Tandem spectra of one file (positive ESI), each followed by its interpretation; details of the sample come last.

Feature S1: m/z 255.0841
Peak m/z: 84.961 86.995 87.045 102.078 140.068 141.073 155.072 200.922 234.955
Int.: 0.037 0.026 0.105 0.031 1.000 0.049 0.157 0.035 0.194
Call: Ion formula probably C10H16NaO6+. Another ion of the same compound would help confirm this. Much of the strong signal is not assigned to this ion. Elutes at 2.6 min.

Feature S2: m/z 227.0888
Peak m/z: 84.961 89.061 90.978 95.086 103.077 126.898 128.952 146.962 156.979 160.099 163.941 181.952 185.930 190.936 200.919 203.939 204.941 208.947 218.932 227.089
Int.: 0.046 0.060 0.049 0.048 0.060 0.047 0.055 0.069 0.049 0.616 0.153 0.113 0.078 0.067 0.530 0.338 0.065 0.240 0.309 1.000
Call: Likely inorganic or metal-containing ion. (p = 0.80). Elutes at 0.6 min.

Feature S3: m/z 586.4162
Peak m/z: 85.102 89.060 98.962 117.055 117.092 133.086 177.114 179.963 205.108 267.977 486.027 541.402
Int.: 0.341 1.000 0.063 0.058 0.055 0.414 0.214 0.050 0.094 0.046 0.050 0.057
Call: Ion C28H60NO11+, likely [M+NH4]+ of C28H56O11; structure open. Likely class: Carboxylic acids and derivatives. (p = 0.88). Elutes at 6.3 min.
Chance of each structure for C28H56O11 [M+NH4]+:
15% CCCCCCCCCOCCOCCOCCOCCOCCOCCOCCOCCOCCC(=O)O (in silico)
6% CCCCCCCCCOCCOCCOCCOCCOCCOCCOCCOCCOCC(=O)OC (in silico)
79% not listed
Peak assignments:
m/z 85.102 C6H13+
m/z 89.060 C4H9O2+
m/z 117.055 C5H9O3+
m/z 117.092 C6H13O2+
m/z 133.086 C6H13O3+
m/z 177.114 C8H17O4+
m/z 205.108 C9H17O5+
m/z 541.402 C27H57O10+

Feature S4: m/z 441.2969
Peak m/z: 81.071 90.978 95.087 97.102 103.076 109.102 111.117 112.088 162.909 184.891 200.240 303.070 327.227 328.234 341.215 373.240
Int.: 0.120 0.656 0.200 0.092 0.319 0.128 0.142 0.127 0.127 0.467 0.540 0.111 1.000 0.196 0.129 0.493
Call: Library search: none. No confident formula. Small ions: 111.117 C8H15+, 109.102 C8H13+, 97.102 C7H13+, 95.087 C7H11+, 81.071 C6H9+. Elutes at 8.9 min.

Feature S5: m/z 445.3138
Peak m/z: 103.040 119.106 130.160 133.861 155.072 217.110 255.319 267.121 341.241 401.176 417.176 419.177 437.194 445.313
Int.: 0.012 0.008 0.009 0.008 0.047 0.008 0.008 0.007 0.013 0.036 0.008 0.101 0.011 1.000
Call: Composition C22H46NaO7+; not identified further. Another ion of the same compound would help confirm this. Elutes at 6.1 min.

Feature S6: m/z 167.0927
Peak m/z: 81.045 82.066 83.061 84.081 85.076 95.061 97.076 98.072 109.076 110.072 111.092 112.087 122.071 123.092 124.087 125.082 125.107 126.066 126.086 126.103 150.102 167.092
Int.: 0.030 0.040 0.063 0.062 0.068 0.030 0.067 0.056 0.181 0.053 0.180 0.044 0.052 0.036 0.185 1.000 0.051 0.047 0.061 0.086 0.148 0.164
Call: Ion C7H11N4O+, likely [M+H]+ of C7H10N4O; structure open. Likely class: Organonitrogen compounds. (p = 0.88). Elutes at 9.3 min.
Chance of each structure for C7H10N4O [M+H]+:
9% CC(=O)Nc1nc(C)nc(C)n1 (in silico)
5% CC(=O)Nc1nnc(C)c(C)n1 (in silico)
4% N-(4-amino-2-methylpyrimidin-5-yl)acetamide, CC(=O)Nc1cnc(C)nc1N
82% not listed
Peak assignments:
m/z 83.061 C4H7N2+
m/z 84.081 C5H10N+
m/z 85.076 C4H9N2+
m/z 97.076 C5H9N2+
m/z 98.072 C4H8N3+
m/z 109.076 C6H9N2+
m/z 110.072 C5H8N3+
m/z 111.092 C6H11N2+
m/z 112.087 C5H10N3+
m/z 122.071 C6H8N3+
m/z 124.087 C6H10N3+
m/z 125.082 C5H9N4+
m/z 126.066 C5H8N3O+
m/z 167.092 precursor

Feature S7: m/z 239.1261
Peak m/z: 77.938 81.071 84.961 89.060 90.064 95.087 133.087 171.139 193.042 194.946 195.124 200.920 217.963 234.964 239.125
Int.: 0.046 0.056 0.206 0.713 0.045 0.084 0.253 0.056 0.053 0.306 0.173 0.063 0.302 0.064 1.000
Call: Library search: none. No confident formula. Small ions: 95.087 C7H11+, 89.060 C4H9O2+, 81.071 C6H9+. Elutes at 2.9 min.

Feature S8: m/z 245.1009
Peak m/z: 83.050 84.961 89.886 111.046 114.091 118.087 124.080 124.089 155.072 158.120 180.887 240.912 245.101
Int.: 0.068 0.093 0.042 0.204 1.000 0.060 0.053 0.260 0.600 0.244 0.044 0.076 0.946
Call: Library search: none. No confident formula. Elutes at 2.9 min.

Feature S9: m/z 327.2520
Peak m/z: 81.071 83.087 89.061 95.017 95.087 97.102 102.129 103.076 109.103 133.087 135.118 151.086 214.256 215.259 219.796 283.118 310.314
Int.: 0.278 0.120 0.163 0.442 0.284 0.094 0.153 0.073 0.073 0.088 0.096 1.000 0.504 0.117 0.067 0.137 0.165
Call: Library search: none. No confident formula. Small ions: 135.118 C10H15+, 109.103 C8H13+, 102.129 C6H16N+, 97.102 C7H13+, 95.087 C7H11+, 89.061 C4H9O2+, 83.087 C6H11+, 81.071 C6H9+. Elutes at 6.6 min.

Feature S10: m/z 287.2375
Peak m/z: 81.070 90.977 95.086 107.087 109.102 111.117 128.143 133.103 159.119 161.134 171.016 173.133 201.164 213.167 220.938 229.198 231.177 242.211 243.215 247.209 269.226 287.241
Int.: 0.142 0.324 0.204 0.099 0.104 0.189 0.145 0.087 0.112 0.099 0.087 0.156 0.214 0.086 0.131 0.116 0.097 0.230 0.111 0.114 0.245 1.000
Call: Composition C20H31O+; not identified further. (p = 1.00). Elutes at 7.1 min.
Peak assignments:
m/z 81.070 C6H9+
m/z 95.086 C7H11+
m/z 107.087 C8H11+
m/z 109.102 C8H13+
m/z 111.117 C8H15+
m/z 133.103 C10H13+
m/z 159.119 C12H15+
m/z 161.134 C12H17+
m/z 173.133 C13H17+
m/z 201.164 C15H21+
m/z 213.167 C16H21+
m/z 231.177 C16H23O+
m/z 269.226 C20H29+
m/z 287.241 precursor

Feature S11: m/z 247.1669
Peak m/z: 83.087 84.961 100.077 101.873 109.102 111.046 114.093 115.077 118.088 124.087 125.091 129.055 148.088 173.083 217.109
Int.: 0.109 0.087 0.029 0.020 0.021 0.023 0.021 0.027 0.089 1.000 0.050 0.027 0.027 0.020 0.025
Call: The ion at 124.087 would be the monomer if this is a proton-bound dimer. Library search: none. No confident formula. Small ions: 118.088 C5H12NO2+, 83.087 C6H11+. Elutes at 4.9 min.

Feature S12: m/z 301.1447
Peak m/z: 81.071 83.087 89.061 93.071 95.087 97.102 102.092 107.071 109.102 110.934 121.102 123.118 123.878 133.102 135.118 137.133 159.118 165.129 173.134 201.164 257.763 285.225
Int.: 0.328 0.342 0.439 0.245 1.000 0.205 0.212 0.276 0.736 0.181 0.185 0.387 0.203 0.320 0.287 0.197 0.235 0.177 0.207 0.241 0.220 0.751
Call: Ion formula probably C18H21O4+. A better scan would help confirm this. (p = 0.69). Elutes at 7.9 min.
Peak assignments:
m/z 81.071 C6H9+
m/z 83.087 C6H11+
m/z 93.071 C7H9+
m/z 95.087 C7H11+
m/z 97.102 C7H13+
m/z 107.071 C4H11O3+
m/z 109.102 C8H13+
m/z 121.102 C9H13+
m/z 123.118 C9H15+
m/z 133.102 C10H13+
m/z 135.118 C10H15+
m/z 137.133 C10H17+
m/z 159.118 C12H15+
m/z 165.129 C11H17O+
m/z 173.134 C13H17+
m/z 201.164 C15H21+

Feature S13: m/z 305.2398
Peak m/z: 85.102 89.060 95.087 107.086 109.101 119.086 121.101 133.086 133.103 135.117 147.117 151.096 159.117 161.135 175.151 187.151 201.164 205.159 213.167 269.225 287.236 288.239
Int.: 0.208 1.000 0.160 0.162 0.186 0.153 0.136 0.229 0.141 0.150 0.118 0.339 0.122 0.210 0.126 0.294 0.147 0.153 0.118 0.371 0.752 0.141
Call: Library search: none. No confident formula. Small ions: 95.087 C7H11+, 89.060 C4H9O2+, 85.102 C6H13+. Elutes at 6.6 min.

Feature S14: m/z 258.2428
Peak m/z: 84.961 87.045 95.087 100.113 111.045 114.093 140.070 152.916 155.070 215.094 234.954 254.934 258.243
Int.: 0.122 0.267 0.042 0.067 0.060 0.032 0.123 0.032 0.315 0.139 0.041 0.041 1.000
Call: Ion formula probably C15H32NO2+. Elutes at 3.7 min.

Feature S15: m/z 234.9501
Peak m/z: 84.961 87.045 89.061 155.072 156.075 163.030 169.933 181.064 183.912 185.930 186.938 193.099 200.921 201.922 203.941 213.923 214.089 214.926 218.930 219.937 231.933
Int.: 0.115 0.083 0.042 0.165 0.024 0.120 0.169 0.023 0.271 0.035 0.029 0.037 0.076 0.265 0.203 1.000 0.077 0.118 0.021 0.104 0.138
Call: Likely inorganic or metal-containing ion. (p = 0.80). Elutes at 0.5 min.

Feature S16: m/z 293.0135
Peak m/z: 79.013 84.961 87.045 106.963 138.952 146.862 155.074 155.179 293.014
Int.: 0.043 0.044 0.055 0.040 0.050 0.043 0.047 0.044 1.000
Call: Likely sulfamethizole, Cc1nnc(NS(=O)(=O)c2ccc(N)cc2)s1 (C9H10N4O2S2, [M+Na]+). Likely class: Benzene and substituted derivatives. Another ion of the same compound would help confirm this. (p = 0.87). Elutes at 2.1 min.
Peak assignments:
m/z 87.045 C4H7O2+
m/z 106.963 C2H3OS2+
m/z 293.014 precursor

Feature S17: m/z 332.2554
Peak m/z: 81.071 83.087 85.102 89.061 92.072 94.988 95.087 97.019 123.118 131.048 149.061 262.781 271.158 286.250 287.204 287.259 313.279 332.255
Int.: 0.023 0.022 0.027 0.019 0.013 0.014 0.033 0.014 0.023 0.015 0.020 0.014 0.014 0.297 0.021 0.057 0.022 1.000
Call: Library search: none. No confident formula. Neutral losses: CH2O2 to 286.250. Small ions: 123.118 C9H15+, 95.087 C7H11+, 89.061 C4H9O2+, 85.102 C6H13+, 83.087 C6H11+, 81.071 C6H9+. Elutes at 8.2 min.

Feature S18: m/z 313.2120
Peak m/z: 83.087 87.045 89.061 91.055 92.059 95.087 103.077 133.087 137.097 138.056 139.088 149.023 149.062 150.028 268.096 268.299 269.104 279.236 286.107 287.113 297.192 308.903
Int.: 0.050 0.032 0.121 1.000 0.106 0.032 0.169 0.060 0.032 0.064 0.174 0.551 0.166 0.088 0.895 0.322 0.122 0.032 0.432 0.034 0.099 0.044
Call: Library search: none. No confident formula. Small ions: 139.088 C7H11N2O+, 103.077 C5H11O2+, 91.055 C7H7+, 89.061 C4H9O2+, 83.087 C6H11+. Elutes at 6.7 min.

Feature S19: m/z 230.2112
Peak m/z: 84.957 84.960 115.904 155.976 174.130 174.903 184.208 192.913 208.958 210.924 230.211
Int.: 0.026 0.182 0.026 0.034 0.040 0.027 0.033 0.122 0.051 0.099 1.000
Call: Ion formula probably C13H28NO2+. Elutes at 2.9 min.

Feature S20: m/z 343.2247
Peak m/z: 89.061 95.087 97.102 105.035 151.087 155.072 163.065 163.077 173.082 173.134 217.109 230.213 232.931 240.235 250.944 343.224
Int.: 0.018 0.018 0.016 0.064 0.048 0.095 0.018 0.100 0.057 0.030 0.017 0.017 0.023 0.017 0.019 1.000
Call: [M+Na]+ of C20H32O3; best candidate, uncertain: Grindelic acid, CC1=CCC2C(C)(C)CCCC2(C)C12CCC(C)(CC(=O)O)O2. (p = 0.57). Elutes at 6.2 min.
Chance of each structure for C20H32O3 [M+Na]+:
57% Grindelic acid, CC1=CCC2C(C)(C)CCCC2(C)C12CCC(C)(CC(=O)O)O2
43% not listed
Peak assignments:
m/z 95.087 C7H11+
m/z 97.102 C7H13+
m/z 105.035 C7H5O+
m/z 155.072 C8H11O3+
m/z 163.077 C10H11O2+
m/z 173.134 C13H17+
m/z 343.224 precursor

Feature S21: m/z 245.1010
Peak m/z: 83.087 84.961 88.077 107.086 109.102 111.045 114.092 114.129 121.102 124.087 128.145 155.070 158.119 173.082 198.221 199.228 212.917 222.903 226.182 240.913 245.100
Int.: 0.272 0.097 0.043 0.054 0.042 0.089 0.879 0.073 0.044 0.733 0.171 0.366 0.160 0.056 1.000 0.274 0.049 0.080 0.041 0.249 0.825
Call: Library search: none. No confident formula. Small ions: 107.086 C8H11+, 83.087 C6H11+. Elutes at 4.4 min.

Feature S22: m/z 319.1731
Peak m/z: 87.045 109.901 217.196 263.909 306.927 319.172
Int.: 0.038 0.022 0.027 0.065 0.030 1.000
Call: Ion formula probably C13H28NaO7+. Another ion of the same compound would help confirm this. Elutes at 0.4 min.

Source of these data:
Instrument: Q Exactive
Preparation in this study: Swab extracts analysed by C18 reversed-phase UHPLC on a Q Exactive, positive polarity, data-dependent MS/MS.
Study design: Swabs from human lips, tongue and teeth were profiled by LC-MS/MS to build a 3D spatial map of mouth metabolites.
Run type: standard
Method: C18 RP-UHPLC, Q Exactive, positive mode
Project: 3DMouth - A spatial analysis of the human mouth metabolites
